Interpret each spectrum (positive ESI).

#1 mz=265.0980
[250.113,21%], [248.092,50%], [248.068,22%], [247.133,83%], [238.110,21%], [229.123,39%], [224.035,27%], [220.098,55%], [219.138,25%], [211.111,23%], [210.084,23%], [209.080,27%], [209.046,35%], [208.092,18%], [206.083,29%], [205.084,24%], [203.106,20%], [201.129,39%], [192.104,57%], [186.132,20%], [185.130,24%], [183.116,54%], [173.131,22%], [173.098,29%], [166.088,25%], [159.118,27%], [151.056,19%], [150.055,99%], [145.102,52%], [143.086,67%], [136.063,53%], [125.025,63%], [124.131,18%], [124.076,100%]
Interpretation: Best ion formula, uncertain: C16H13N2O2+. RT = 176 s

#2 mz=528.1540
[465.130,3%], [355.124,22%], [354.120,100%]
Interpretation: Unknown. RT = 178 s

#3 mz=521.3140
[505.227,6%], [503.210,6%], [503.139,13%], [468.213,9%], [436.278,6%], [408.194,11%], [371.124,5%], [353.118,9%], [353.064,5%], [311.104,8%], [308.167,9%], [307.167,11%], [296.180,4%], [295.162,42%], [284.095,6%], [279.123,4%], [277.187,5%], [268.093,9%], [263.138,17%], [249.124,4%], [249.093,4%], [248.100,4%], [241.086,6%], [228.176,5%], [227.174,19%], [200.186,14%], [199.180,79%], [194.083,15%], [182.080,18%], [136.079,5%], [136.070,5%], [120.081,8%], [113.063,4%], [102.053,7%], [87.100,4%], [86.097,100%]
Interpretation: Small ions: 120.081 C8H10N+, 86.097 C5H12N+. Commonly read as 86.097 (leucine or isoleucine immonium), though other structures fit. RT = 176 s

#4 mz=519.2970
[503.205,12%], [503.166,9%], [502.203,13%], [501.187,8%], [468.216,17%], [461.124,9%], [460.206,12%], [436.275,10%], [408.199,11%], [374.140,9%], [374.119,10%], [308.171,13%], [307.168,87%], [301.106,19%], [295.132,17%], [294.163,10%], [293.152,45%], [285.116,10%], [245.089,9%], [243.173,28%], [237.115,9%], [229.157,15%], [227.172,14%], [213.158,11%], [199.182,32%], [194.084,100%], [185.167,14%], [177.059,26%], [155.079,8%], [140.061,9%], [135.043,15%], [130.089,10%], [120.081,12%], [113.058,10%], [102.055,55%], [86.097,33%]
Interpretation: Small ions: 120.081 C8H10N+, 102.055 C4H8NO2+, 86.097 C5H12N+. Commonly read as 86.097 (leucine or isoleucine immonium), though other structures fit. RT = 178 s

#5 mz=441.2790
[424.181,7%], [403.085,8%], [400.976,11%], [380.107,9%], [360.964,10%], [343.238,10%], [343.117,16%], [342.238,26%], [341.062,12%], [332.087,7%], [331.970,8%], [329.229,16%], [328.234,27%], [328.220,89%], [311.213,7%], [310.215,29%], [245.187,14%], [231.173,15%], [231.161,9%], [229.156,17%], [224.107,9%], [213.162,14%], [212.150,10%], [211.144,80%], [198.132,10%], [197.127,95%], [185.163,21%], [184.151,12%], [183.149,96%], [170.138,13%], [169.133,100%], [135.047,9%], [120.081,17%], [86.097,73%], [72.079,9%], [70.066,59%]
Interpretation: Small ions: 120.081 C8H10N+, 86.097 C5H12N+, 70.066 C4H8N+. Commonly read as 120.081 (phenylalanine immonium), 86.097 (leucine or isoleucine immonium), 70.066 (proline immonium), though other structures fit. RT = 176 s

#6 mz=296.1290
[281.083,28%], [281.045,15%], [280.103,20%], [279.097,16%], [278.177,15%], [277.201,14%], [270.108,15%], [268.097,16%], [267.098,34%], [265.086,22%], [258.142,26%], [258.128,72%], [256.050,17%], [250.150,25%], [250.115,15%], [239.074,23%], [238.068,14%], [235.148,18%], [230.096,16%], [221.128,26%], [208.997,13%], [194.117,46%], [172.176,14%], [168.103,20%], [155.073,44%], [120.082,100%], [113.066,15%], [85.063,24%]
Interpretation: Best ion formula, uncertain: C18H18NO3+. RT = 175 s

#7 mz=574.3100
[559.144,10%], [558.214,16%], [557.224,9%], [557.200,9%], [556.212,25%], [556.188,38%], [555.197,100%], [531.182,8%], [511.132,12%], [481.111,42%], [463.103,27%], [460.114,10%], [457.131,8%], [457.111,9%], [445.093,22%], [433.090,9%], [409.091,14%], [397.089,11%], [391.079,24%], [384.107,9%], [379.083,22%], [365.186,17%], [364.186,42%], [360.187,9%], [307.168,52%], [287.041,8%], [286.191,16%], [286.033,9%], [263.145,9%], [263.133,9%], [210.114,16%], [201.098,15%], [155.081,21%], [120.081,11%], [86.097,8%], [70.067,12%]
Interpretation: Small ions: 120.081 C8H10N+, 86.097 C5H12N+. RT = 181 s

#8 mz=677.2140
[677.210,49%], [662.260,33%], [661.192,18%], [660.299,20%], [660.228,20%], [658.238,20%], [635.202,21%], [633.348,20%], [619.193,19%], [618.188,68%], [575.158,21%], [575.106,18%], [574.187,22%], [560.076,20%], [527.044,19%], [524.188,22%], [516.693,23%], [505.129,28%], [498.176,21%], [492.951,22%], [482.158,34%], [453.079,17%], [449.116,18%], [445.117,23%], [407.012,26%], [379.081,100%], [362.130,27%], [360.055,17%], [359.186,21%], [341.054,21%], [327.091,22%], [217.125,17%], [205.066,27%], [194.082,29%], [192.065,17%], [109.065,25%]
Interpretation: Precursor loses C2H2O to 635.202. Small ions: 109.065 C7H9O+. RT = 175 s

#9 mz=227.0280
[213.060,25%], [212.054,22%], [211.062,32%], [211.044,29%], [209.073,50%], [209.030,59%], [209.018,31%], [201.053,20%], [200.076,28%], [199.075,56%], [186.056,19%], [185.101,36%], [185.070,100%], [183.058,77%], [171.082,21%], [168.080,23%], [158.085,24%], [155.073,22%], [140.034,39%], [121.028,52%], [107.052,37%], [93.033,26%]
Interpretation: Precursor loses H2O to 209.018. Small ions: 140.034 C6H6NO3+. RT = 179 s

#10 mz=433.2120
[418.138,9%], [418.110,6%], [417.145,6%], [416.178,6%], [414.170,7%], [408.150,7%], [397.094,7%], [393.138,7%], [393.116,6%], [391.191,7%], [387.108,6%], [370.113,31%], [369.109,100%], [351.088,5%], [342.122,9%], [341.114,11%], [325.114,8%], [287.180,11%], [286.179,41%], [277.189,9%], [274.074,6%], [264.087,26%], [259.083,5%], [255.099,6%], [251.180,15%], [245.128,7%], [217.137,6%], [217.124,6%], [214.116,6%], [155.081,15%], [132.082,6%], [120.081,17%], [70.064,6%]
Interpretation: Small ions: 132.082 C9H10N+, 120.081 C8H10N+. Commonly read as 120.081 (phenylalanine immonium), though other structures fit. RT = 179 s

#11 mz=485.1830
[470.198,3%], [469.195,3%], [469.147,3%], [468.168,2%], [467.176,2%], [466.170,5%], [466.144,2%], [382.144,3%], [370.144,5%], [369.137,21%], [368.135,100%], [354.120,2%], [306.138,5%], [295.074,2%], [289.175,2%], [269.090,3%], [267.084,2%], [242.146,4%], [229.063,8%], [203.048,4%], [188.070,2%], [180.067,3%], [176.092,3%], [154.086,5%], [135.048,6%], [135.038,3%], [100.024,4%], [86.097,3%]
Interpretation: Not annotated. RT = 178 s

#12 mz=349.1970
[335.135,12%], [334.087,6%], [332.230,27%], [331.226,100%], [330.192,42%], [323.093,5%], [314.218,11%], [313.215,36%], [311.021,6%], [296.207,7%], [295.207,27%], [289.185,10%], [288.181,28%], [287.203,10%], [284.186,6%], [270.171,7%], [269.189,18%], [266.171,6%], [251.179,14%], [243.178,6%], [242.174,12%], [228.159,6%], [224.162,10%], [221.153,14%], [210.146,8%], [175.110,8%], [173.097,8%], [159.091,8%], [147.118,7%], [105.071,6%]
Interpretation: Small ions: 147.118 C11H15+. RT = 179 s

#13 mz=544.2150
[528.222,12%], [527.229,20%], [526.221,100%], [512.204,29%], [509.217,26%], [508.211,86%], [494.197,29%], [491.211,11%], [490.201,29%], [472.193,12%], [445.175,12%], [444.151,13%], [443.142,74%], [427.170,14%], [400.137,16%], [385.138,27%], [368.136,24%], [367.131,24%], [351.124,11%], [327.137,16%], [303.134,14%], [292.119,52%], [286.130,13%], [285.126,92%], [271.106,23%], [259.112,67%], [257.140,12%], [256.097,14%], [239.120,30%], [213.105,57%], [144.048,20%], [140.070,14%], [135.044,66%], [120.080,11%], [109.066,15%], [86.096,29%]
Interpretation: Small ions: 86.096 C5H12N+. Commonly read as 86.096 (leucine or isoleucine immonium), though other structures fit. RT = 178 s

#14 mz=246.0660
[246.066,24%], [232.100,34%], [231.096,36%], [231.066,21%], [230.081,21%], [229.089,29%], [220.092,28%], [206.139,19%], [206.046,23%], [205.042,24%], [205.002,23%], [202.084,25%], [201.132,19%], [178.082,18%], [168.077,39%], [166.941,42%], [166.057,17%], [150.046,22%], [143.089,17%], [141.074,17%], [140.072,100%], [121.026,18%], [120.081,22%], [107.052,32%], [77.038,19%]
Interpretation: Small ions: 168.077 C7H10N3O2+, 140.072 C7H10NO2+, 120.081 C8H10N+, 77.038 C6H5+. Commonly read as 120.081 (phenylalanine immonium), though other structures fit. RT = 177 s

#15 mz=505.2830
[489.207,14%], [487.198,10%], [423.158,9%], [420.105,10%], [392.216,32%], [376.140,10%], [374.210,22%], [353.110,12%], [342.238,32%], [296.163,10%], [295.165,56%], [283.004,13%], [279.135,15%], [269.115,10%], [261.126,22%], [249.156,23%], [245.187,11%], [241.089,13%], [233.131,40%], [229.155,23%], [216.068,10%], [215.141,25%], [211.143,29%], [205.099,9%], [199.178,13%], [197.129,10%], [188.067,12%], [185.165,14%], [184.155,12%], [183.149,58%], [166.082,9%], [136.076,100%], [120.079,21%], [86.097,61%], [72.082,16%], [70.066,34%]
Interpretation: Small ions: 136.076 C8H10NO+, 86.097 C5H12N+, 70.066 C4H8N+. Commonly read as 136.076 (tyrosine immonium), 86.097 (leucine or isoleucine immonium), 70.066 (proline immonium), though other structures fit. RT = 180 s

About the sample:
Source: Lecanicillium psalliotae
Acquired on: Xevo TQ MS
Study design: Pure cultures of the hyperparasitic fungus Lecanicillium psalliotae were grown on different solid substrates (oats, brown rice, white rice, coffee) to compare their metabolite profiles. Runs include blanks and a pooled QC.
Medium: oats
Strain: H35
Data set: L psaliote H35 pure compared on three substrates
